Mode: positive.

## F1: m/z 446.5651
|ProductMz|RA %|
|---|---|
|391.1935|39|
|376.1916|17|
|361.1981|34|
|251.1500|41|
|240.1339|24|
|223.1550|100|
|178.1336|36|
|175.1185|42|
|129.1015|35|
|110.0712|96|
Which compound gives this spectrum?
No confident match or formula. Retention time: 58 s.

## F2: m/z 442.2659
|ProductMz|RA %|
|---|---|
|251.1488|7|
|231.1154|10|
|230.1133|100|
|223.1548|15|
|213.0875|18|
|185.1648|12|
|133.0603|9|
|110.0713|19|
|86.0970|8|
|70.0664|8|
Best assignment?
Ion C20H36N5O6+, likely [M+H]+ of C20H35N5O6; structure open. A better scan would help confirm this. Retention time: 58 s.
Peak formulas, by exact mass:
- 230.1133 = C9H16N3O4+
- 213.0875 = C9H13N2O4+
- 185.1648 = C10H21N2O+
- 133.0603 = C4H9N2O3+
- 110.0713 = C5H8N3+
- 86.0970 = C5H12N+
Candidates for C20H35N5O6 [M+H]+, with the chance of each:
- CCC(C)C(N)C(=O)NC(C(=O)N1CCCC1C(=O)NC(CC(N)=O)C(=O)O)C(C)C (in silico), p=0.07
- CC(C)CC(N)C(=O)NC(C(=O)N1CCCC1C(=O)NC(CC(N)=O)C(=O)O)C(C)C (in silico), p=0.03
- something else, p=0.90

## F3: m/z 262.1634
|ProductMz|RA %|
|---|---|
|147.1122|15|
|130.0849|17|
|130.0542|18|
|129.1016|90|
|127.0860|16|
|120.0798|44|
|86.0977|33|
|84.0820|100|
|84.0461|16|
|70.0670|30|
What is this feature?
Not annotated. Retention time: 60 s.

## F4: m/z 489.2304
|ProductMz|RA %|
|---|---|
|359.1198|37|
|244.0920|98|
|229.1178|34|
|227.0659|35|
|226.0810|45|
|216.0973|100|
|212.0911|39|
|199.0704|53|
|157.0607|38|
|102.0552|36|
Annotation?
[M+H]+ of C19H32N6O9; a weak lead is CCC(C)C(NC(=O)C(CC(N)=O)NC(=O)C(CCC(=O)O)NC(=O)C(N)CC(N)=O)C(=O)O or something close to it. Retention time: 61 s.
Peak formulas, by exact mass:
- 359.1198 = C13H19N4O8+
- 244.0920 = C9H14N3O5+
- 229.1178 = C10H17N2O4+
- 227.0659 = C9H11N2O5+
- 226.0810 = C9H12N3O4+
- 216.0973 = C8H14N3O4+
- 212.0911 = C10H14NO4+
- 199.0704 = C8H11N2O4+
- 157.0607 = C6H9N2O3+
- 102.0552 = C4H8NO2+
Candidates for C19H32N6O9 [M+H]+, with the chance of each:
- CCC(C)C(NC(=O)C(CC(N)=O)NC(=O)C(CCC(=O)O)NC(=O)C(N)CC(N)=O)C(=O)O, p=0.25
- CC(C)CC(NC(=O)C(CC(N)=O)NC(=O)C(CCC(=O)O)NC(=O)C(N)CC(N)=O)C(=O)O (in silico), p=0.08
- something else, p=0.67

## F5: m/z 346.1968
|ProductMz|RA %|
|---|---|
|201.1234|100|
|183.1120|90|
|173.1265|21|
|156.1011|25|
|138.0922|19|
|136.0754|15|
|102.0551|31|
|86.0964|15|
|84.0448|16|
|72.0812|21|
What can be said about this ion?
Ion C15H28N3O6+, likely [M+H]+ of C15H27N3O6; structure open. Retention time: 61 s.
Peak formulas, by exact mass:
- 201.1234 = C9H17N2O3+
- 183.1120 = C9H15N2O2+
- 156.1011 = C8H14NO2+
- 136.0754 = C8H10NO+
- 102.0551 = C4H8NO2+
- 86.0964 = C5H12N+
- 84.0448 = C4H6NO+
- 72.0812 = C4H10N+
Candidates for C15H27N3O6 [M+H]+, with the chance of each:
- Glu-Val-Val, CC(C)C(NC(=O)C(NC(=O)C(N)CCC(=O)O)C(C)C)C(=O)O, p=0.47
- something else, p=0.53

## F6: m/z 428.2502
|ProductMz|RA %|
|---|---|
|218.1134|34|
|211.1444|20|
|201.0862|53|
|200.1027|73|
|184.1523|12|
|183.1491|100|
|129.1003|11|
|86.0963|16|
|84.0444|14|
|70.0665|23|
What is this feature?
[M+H]+ of C19H33N5O6; a weak lead is CC(C)CC(NC(=O)C1CCCN1)C(=O)NC(CCC(N)=O)C(=O)NC(C)C(=O)O or something close to it. Class: Polypeptides. Retention time: 62 s.
Peak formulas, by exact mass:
- 218.1134 = C8H16N3O4+
- 211.1444 = C11H19N2O2+
- 201.0862 = C8H13N2O4+
- 200.1027 = C8H14N3O3+
- 183.1491 = C10H19N2O+
- 86.0963 = C5H12N+
- 84.0444 = C4H6NO+
Candidates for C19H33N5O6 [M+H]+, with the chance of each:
- CC(C)CC(NC(=O)C1CCCN1)C(=O)NC(CCC(N)=O)C(=O)NC(C)C(=O)O, p=0.32
- CCC(C)C(NC(=O)C1CCCN1)C(=O)NC(CCC(N)=O)C(=O)NC(C)C(=O)O, p=0.25
- something else, p=0.43

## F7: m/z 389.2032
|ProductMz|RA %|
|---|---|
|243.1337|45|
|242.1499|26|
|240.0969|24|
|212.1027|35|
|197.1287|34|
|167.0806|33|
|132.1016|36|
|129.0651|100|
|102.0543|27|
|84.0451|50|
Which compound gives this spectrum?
[M+H]+ of C16H28N4O7; a weak lead is Glu-Gln-Leu, CC(C)CC(NC(=O)C(CCC(N)=O)NC(=O)C(N)CCC(=O)O)C(=O)O or something close to it. Class: Carboxylic acids and derivatives. Retention time: 63 s.
Peak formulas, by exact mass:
- 243.1337 = C11H19N2O4+
- 242.1499 = C11H20N3O3+
- 240.0969 = C10H14N3O4+
- 212.1027 = C9H14N3O3+
- 197.1287 = C10H17N2O2+
- 167.0806 = C8H11N2O2+
- 132.1016 = C6H14NO2+
- 129.0651 = C5H9N2O2+
- 102.0543 = C4H8NO2+
- 84.0451 = C4H6NO+
Candidates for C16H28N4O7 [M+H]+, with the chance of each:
- Glu-Gln-Leu, CC(C)CC(NC(=O)C(CCC(N)=O)NC(=O)C(N)CCC(=O)O)C(=O)O, p=0.24
- Glu-Gln-Ile, CCC(C)C(NC(=O)C(CCC(N)=O)NC(=O)C(N)CCC(=O)O)C(=O)O, p=0.06
- Gln-Glu-Leu, CC(C)CC(NC(=O)C(CCC(=O)O)NC(=O)C(N)CCC(N)=O)C(=O)O, p=0.03
- something else, p=0.67

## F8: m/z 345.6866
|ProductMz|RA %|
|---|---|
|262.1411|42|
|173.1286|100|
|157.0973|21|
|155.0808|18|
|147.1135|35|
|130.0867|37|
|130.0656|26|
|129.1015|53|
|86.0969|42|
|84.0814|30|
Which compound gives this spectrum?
Fragments with one fitting formula: 130.0867 C6H12NO2+, 130.0656 C9H8N+, 86.0969 C5H12N+, 84.0814 C5H10N+. Retention time: 63 s.

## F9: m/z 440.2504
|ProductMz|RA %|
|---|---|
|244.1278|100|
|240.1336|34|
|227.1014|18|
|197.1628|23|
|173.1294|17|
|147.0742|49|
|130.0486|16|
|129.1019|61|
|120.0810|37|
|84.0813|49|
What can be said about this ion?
Ion C20H34N5O6+, likely [M+H]+ of C20H33N5O6; structure open. Class: Polypeptides. A better scan would help confirm this. Retention time: 65 s.
Peak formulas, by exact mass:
- 244.1278 = C10H18N3O4+
- 240.1336 = C11H18N3O3+
- 227.1014 = C10H15N2O4+
- 84.0813 = C5H10N+
Candidates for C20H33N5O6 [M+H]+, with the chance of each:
- CC(C)C(NC(=O)C1CCCN1)C(=O)N1CCCC1C(=O)NC(CCC(N)=O)C(=O)O (in silico), p=0.18
- something else, p=0.82

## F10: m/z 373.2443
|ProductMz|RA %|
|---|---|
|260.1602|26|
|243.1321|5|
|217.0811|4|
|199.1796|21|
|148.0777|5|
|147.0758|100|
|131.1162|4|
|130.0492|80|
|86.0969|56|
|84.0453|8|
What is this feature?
[M+H]+ of C17H32N4O5; a weak lead is Ile-Ile-Gln, CCC(C)C(N)C(=O)NC(C(=O)NC(CCC(N)=O)C(=O)O)C(C)CC or something close to it. Class: Polypeptides. Retention time: 66 s.
Peak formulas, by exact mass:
- 260.1602 = C11H22N3O4+
- 217.0811 = C8H13N2O5+
- 199.1796 = C11H23N2O+
- 147.0758 = C5H11N2O3+
- 130.0492 = C5H8NO3+
- 86.0969 = C5H12N+
Candidates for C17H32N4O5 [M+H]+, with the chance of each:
- Leu-Leu-Gln, CC(C)CC(N)C(=O)NC(CC(C)C)C(=O)NC(CCC(N)=O)C(=O)O, p=0.12
- Ile-Ile-Gln, CCC(C)C(N)C(=O)NC(C(=O)NC(CCC(N)=O)C(=O)O)C(C)CC, p=0.09
- Leu-Ile-Gln, CCC(C)C(NC(=O)C(N)CC(C)C)C(=O)NC(CCC(N)=O)C(=O)O, p=0.08
- Ile-Leu-Gln, CCC(C)C(N)C(=O)NC(CC(C)C)C(=O)NC(CCC(N)=O)C(=O)O, p=0.07
- something else, p=0.64

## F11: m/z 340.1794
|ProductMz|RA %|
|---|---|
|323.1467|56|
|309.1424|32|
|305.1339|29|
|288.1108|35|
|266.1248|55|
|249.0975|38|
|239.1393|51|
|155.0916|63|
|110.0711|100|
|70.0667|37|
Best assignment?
Reads as metal adduct ion. Retention time: 66 s.

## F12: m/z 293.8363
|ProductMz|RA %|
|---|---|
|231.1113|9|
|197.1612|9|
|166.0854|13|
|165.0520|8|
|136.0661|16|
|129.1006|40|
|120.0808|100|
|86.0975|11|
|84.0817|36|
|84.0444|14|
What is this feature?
Fragments with one fitting formula: 84.0444 C4H6NO+. Retention time: 66 s.

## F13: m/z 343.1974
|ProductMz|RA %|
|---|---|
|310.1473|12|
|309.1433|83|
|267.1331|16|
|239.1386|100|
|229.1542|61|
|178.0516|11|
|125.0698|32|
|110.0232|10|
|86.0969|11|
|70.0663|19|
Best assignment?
Ion C15H27N4O5+, likely [M+H]+ of C15H26N4O5; structure open. Retention time: 68 s.
Peak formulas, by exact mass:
- 267.1331 = C13H19N2O4+ loss of C2H8N2O
- 239.1386 = C12H19N2O3+
- 229.1542 = C11H21N2O3+
- 125.0698 = C6H9N2O+
- 110.0232 = C5H4NO2+
- 86.0969 = C5H12N+

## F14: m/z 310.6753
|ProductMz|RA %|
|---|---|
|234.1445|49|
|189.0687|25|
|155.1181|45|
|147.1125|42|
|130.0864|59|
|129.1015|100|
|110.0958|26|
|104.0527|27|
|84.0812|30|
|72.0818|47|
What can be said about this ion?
Fragments with one fitting formula: 110.0958 C7H12N+, 84.0812 C5H10N+. Retention time: 71 s.

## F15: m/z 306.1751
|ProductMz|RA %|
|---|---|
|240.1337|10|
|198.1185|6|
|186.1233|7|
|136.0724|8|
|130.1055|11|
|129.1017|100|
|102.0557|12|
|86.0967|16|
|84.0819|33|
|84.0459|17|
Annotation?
Fragments with one fitting formula: 86.0967 C5H12N+. Retention time: 72 s.

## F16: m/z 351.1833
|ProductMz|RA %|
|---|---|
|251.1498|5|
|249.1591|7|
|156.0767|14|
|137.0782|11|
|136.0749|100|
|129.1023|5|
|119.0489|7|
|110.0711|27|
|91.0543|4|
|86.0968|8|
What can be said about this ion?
Fragments with one fitting formula: 110.0711 C5H8N3+, 86.0968 C5H12N+. Retention time: 73 s.

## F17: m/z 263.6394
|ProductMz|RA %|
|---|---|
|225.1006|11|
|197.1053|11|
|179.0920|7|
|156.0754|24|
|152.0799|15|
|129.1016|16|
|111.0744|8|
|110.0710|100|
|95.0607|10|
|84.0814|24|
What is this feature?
Not annotated. Retention time: 73 s.

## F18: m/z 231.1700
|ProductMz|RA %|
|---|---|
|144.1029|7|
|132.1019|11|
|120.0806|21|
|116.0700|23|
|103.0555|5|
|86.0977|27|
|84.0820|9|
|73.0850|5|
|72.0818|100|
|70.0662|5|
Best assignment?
The ion is C11H23N2O3+. A better scan would help confirm this. Retention time: 74 s.

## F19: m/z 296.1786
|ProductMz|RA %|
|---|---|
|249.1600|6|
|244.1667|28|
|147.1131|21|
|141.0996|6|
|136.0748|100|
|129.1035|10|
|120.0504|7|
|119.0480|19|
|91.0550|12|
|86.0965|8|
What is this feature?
Fragments with one fitting formula: 86.0965 C5H12N+. Retention time: 76 s.

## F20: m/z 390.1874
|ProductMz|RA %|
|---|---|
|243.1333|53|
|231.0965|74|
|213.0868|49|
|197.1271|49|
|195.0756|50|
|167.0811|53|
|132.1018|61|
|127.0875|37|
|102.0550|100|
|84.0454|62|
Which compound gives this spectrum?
[M+H]+ of C16H27N3O8; a weak lead is Glu-Glu-Ile, CCC(C)C(NC(=O)C(CCC(=O)O)NC(=O)C(N)CCC(=O)O)C(=O)O or something close to it. Retention time: 77 s.
Peak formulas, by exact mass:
- 243.1333 = C11H19N2O4+
- 231.0965 = C9H15N2O5+
- 213.0868 = C9H13N2O4+
- 197.1271 = C10H17N2O2+
- 195.0756 = C9H11N2O3+
- 167.0811 = C8H11N2O2+
- 132.1018 = C6H14NO2+
- 102.0550 = C4H8NO2+
Candidates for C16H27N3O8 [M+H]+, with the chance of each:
- Glu-Glu-Leu, CC(C)CC(NC(=O)C(CCC(=O)O)NC(=O)C(N)CCC(=O)O)C(=O)O, p=0.30
- Glu-Glu-Ile, CCC(C)C(NC(=O)C(CCC(=O)O)NC(=O)C(N)CCC(=O)O)C(=O)O, p=0.08
- something else, p=0.62

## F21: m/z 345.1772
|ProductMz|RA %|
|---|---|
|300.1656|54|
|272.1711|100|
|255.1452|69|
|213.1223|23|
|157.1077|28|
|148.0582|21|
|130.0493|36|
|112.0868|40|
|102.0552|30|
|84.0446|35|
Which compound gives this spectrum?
Fragments with one fitting formula: 157.1077 C6H13N4O+, 130.0493 C5H8NO3+, 102.0552 C4H8NO2+, 84.0446 C4H6NO+. Retention time: 78 s.

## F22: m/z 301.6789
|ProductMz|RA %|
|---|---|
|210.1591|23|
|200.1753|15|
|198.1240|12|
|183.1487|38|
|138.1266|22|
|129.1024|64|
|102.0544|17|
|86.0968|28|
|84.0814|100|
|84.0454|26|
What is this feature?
Fragments with one fitting formula: 86.0968 C5H12N+, 84.0814 C5H10N+. Retention time: 79 s.

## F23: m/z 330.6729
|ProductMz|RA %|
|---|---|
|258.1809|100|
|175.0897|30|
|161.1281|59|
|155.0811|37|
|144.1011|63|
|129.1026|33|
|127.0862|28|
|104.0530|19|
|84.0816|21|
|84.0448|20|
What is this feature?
Fragments with one fitting formula: 84.0448 C4H6NO+. Retention time: 79 s.

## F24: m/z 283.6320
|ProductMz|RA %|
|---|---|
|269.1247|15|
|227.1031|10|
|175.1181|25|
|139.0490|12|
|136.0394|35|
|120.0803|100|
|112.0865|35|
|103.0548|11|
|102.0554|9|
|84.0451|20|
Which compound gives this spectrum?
Unassigned. Retention time: 79 s.

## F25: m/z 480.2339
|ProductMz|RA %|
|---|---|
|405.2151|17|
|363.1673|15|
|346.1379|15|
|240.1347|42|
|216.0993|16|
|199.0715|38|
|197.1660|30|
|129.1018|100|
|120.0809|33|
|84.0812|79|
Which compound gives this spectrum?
Tentative formulas, best first: C23H34N3O8+ (87% of fragment height). Fragments with one fitting formula: 84.0812 C5H10N+. Retention time: 81 s.

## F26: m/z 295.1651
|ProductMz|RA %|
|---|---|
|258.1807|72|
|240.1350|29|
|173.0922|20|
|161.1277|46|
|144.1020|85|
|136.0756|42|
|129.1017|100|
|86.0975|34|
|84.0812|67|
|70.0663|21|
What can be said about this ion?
[M+H]+ of C15H22N2O4; a weak lead is H-Leu-Tyr-OH, CC(C)CC(N)C(=O)NC(Cc1ccc(O)cc1)C(=O)O or something close to it. Class: Carboxylic acids and derivatives. A better scan would help confirm this. Retention time: 83 s.
Peak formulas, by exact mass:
- 240.1350 = C13H20O4+•
- 173.0922 = C7H13N2O3+
- 161.1277 = C7H17N2O2+
- 144.1020 = C7H14NO2+
- 136.0756 = C8H10NO+
- 84.0812 = C5H10N+
Candidates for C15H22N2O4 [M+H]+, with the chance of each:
- H-Leu-Tyr-OH, CC(C)CC(N)C(=O)NC(Cc1ccc(O)cc1)C(=O)O, p=0.53
- Ile-Tyr, CCC(C)C(N)C(=O)NC(Cc1ccc(O)cc1)C(=O)O, p=0.08
- something else, p=0.39

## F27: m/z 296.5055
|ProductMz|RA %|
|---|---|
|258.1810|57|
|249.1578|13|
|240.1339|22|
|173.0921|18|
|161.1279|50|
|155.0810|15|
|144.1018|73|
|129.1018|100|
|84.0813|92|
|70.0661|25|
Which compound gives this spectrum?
Fragments with one fitting formula: 84.0813 C5H10N+. Retention time: 84 s.

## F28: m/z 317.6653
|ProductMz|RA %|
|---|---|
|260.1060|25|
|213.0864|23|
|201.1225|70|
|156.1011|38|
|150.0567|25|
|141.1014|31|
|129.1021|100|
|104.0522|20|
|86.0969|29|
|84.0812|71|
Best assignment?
Fragments with one fitting formula: 86.0969 C5H12N+, 84.0812 C5H10N+. Retention time: 85 s.

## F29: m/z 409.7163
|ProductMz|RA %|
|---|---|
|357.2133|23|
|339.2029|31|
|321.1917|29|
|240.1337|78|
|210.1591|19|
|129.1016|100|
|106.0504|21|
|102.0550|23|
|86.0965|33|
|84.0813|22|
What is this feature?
Fragments with one fitting formula: 106.0504 C3H8NO3+, 102.0550 C4H8NO2+, 86.0965 C5H12N+, 84.0813 C5H10N+. Retention time: 85 s.

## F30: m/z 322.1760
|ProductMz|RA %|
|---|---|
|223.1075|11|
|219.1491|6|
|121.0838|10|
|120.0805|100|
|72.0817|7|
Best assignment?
[M+H]+ of C16H23N3O4; probably Val-Phe-Gly, CC(C)C(N)C(=O)NC(Cc1ccccc1)C(=O)NCC(=O)O or a near isomer. Class: Polypeptides. Retention time: 91 s.
Peak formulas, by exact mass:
- 223.1075 = C11H15N2O3+ loss of C5H9NO
- 219.1491 = C13H19N2O+
Candidates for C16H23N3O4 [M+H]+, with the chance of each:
- Val-Phe-Gly, CC(C)C(N)C(=O)NC(Cc1ccccc1)C(=O)NCC(=O)O, p=0.72
- something else, p=0.28

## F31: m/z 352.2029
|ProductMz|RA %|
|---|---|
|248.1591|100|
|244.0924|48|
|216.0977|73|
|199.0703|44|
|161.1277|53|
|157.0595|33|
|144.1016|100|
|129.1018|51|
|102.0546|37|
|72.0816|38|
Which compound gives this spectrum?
Fragments with one fitting formula: 102.0546 C4H8NO2+. Retention time: 92 s.

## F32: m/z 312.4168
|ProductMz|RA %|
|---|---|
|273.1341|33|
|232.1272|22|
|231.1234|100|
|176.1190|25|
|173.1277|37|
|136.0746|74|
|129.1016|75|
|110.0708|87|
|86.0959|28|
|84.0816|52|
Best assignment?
Fragments with one fitting formula: 110.0708 C5H8N3+, 86.0959 C5H12N+. Retention time: 96 s.

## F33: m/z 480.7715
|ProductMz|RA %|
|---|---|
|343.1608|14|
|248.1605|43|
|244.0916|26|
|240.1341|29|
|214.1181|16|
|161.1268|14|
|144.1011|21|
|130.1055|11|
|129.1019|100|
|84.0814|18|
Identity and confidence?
Fragments with one fitting formula: 84.0814 C5H10N+. Retention time: 96 s.

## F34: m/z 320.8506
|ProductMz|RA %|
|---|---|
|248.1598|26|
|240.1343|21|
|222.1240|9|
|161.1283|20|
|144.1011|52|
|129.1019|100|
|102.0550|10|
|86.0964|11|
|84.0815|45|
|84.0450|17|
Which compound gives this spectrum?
Fragments with one fitting formula: 102.0550 C4H8NO2+, 86.0964 C5H12N+, 84.0815 C5H10N+, 84.0450 C4H6NO+. Retention time: 97 s.

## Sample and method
Species: Mus musculus
MS platform: impact
Method: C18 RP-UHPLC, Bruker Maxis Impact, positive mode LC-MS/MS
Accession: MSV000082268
